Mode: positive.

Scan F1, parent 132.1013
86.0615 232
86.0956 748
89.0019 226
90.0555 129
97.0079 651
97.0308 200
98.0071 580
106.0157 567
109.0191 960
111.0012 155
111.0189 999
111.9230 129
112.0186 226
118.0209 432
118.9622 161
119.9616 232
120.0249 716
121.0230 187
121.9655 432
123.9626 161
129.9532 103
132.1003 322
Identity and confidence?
Tentative composition C6H14NO2+. Much of the strong signal is not assigned to this ion. Elutes at 671 s.

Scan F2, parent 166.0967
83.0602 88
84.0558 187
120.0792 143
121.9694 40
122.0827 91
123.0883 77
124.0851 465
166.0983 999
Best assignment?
Tentative composition C8H12N3O+. This scan alone may not settle the call. Elutes at 690 s.

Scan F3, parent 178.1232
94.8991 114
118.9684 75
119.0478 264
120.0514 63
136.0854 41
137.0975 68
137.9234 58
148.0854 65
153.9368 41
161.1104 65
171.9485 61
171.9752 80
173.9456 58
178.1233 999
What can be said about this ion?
Composition C11H16NO+; not identified further. This scan alone may not settle the call. Elutes at 689 s.

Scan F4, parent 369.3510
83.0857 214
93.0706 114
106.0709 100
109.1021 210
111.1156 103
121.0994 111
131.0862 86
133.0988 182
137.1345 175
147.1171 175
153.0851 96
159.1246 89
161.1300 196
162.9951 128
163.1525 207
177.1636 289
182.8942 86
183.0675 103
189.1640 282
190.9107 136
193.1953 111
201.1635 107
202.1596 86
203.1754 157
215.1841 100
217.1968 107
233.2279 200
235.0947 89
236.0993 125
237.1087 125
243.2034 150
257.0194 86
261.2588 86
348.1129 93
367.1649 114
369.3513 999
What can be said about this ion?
Composition C27H45+; not identified further. Elutes at 697 s.

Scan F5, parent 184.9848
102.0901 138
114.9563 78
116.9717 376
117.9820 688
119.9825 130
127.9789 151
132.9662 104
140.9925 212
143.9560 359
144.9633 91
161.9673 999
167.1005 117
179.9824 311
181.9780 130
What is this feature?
Likely inorganic or metal-containing ion. Elutes at 710 s.

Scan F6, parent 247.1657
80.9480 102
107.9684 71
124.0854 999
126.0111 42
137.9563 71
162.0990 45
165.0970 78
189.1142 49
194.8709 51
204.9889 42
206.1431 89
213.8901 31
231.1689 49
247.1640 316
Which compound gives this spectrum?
Composition C12H19N6+; not identified further. This scan alone may not settle the call. Much of the strong signal is not assigned to this ion. Elutes at 694 s.

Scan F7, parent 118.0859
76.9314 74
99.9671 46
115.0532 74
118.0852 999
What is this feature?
Tentative composition C5H12NO2+. Elutes at 711 s.

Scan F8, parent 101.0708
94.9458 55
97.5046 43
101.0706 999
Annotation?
Composition C4H9N2O+; not identified further. This scan alone may not settle the call. Elutes at 684 s.

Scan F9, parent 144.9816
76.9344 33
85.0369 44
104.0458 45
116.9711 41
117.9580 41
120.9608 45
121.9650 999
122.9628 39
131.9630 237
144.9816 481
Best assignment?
Tentative composition C2H7ClO3P+. This scan alone may not settle the call. Much of the strong signal is not assigned to this ion. Elutes at 703 s.

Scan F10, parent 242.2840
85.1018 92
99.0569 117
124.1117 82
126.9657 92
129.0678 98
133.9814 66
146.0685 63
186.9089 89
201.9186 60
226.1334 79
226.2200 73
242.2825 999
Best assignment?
Composition C16H36N+; not identified further. Elutes at 691 s.

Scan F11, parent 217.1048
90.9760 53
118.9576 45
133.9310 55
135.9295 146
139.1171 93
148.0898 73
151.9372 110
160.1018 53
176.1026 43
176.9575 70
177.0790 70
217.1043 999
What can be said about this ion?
Likely inorganic or metal-containing ion. This scan alone may not settle the call. Elutes at 691 s.

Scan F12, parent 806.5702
125.0006 25
184.0729 999 C5H15NO4P+
185.0761 40
806.5704 382 precursor
What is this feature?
Ion C46H81NO8P+, likely [M+H]+ of C46H80NO8P; structure open. Class: Glycerophospholipids. This scan alone may not settle the call. Elutes at 675 s.

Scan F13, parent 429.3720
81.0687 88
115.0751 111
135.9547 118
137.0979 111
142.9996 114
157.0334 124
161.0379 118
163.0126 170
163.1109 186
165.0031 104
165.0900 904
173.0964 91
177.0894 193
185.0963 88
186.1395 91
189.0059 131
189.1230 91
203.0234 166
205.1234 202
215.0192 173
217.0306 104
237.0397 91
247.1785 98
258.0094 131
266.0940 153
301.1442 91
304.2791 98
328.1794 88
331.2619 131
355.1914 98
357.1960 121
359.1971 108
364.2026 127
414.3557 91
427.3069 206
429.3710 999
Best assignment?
Tentative composition C29H49O2+. Elutes at 682 s.

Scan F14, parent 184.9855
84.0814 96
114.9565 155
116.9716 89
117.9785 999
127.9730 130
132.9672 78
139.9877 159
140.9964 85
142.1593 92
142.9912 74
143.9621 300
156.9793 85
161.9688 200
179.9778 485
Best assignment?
Likely inorganic or metal-containing ion. Elutes at 673 s.

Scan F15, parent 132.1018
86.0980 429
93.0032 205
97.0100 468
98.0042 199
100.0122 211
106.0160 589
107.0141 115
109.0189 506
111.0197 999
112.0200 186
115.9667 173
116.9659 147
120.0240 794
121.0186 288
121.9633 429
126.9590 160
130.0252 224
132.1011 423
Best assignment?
Composition C6H14NO2+; not identified further. Much of the strong signal is not assigned to this ion. Elutes at 693 s.

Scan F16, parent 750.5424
86.0970 73 C5H12N+
119.0849 42 C9H11+
133.0972 59
135.1141 40
137.1344 37
146.9816 609
147.9873 39
164.0116 34
164.9850 39
171.1204 35
184.0694 43
279.2655 56
313.2814 45
361.2720 578 C23H37O3+
362.2833 121 C26H36N+
364.2628 67 C25H34NO+
385.2719 42
387.2902 121 C25H39O3+
388.2888 48
390.2759 221 C20H41NO4P+
391.2886 68
392.2781 36
478.3278 85 C24H49NO6P+
484.2807 73 C25H43NO6P+
549.4864 160 C35H65O4+
550.4830 48 C34H64NO4+
571.4717 404 C37H63O4+
609.5272 319
610.5192 60 C40H68NO3+
695.4647 423
696.4711 66
746.5156 35
747.5132 99
748.0138 89
748.5152 107
750.5412 999 precursor
Identity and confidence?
Tentative composition C43H77NO7P+. Class: Glycerophospholipids. Elutes at 714 s.

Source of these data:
Mass spectrometer: maXis
Preparation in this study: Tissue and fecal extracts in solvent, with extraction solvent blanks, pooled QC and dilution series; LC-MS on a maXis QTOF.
Run type: pooled QC
Project: CalTech murine model autism study
